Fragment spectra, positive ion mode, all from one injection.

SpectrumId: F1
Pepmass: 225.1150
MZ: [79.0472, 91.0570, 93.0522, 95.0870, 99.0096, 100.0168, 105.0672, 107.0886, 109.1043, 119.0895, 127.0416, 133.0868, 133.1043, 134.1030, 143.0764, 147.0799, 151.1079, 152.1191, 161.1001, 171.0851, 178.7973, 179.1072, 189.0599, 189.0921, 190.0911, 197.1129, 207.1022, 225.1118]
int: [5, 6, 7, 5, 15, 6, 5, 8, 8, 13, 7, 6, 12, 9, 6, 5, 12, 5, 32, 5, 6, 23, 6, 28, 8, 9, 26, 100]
Losses from the precursor: 3 H2O to 171.0851, CH2O2 + H2O to 161.1001. Low-mass fragments fit 95.0870 C7H11+. Retention 211 s.

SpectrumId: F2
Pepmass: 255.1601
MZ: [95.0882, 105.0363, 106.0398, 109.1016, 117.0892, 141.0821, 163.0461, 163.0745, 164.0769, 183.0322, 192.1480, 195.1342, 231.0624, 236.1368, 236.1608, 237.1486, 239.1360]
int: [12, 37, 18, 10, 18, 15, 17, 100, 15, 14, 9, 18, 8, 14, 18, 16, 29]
Losses from the precursor: H2O to 237.1486. Low-mass fragments fit 109.1016 C8H13+. Retention 270 s.

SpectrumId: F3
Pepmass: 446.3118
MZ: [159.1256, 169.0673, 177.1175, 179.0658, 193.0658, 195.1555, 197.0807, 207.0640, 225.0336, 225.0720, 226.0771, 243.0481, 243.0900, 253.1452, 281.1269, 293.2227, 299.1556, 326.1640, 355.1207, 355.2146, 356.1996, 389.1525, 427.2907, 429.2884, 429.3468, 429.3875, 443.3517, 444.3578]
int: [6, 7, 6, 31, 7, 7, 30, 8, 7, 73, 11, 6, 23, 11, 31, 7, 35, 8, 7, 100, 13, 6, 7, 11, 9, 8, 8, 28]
Best ion formula, uncertain: C23H44NO7+. Another ion of the same compound would help confirm this. Some main peaks are unassigned, so the spectrum may be mixed. Retention 428 s.

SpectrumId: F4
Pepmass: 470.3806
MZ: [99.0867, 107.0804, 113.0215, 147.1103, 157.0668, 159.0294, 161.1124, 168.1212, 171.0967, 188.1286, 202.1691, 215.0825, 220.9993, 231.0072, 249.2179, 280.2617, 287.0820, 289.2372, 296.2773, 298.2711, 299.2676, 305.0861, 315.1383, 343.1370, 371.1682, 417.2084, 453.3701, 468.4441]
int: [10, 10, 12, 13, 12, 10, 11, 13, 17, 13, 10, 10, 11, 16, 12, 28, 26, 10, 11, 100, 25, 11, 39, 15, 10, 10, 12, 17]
Low-mass fragments fit 107.0804 C3H11N2O2+. Retention 438 s.

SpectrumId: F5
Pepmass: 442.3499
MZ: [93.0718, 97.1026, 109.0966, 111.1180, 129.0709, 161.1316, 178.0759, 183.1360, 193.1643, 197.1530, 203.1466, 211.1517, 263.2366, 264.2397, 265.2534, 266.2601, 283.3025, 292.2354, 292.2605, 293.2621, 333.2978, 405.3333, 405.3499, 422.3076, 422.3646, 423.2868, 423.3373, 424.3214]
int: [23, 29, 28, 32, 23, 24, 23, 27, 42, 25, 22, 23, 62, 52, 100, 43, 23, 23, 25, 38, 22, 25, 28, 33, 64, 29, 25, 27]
Low-mass fragments fit 111.1180 C8H15+, 97.1026 C7H13+. Retention 472 s.

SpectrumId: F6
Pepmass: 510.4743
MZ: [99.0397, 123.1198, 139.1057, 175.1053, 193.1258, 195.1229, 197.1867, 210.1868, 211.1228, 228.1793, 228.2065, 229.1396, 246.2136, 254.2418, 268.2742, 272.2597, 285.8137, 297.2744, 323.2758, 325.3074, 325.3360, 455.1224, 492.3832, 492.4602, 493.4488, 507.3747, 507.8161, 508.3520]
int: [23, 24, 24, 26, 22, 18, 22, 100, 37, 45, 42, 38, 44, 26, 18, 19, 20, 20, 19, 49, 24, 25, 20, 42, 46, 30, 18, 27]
Losses from the precursor: NH3 to 493.4488. Retention 531 s.

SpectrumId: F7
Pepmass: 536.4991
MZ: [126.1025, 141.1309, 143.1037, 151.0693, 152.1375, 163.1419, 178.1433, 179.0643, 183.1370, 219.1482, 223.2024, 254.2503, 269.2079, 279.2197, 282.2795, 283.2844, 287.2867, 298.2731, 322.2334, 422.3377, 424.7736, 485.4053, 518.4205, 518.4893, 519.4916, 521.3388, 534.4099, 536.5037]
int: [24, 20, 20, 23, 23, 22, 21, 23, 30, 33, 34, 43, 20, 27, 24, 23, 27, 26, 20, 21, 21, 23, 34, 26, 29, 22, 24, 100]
Best ion formula, uncertain: C34H66NO3+. This scan alone may not settle the call. Some main peaks are unassigned, so the spectrum may be mixed. Retention 536 s.

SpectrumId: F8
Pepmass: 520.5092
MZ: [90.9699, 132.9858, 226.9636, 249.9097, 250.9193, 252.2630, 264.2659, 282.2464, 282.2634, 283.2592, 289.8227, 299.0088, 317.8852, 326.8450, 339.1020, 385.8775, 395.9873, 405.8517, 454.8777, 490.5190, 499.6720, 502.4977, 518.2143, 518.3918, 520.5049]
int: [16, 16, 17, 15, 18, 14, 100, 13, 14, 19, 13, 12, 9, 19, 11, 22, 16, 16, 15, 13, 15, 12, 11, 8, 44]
Best ion formula, uncertain: C34H66NO2+. Some main peaks are unassigned, so the spectrum may be mixed. Retention 595 s.

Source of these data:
Organism or sample type: Homo sapiens
MS platform: maXis
Preparation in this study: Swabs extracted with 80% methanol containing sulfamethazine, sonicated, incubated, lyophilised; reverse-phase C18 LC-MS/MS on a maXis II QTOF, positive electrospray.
Treatment: decomposition of donor body outdoors
Clinical group: deceased
Method: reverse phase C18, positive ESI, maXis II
Extract: 80% methanol
Material: skin swab
Dataset: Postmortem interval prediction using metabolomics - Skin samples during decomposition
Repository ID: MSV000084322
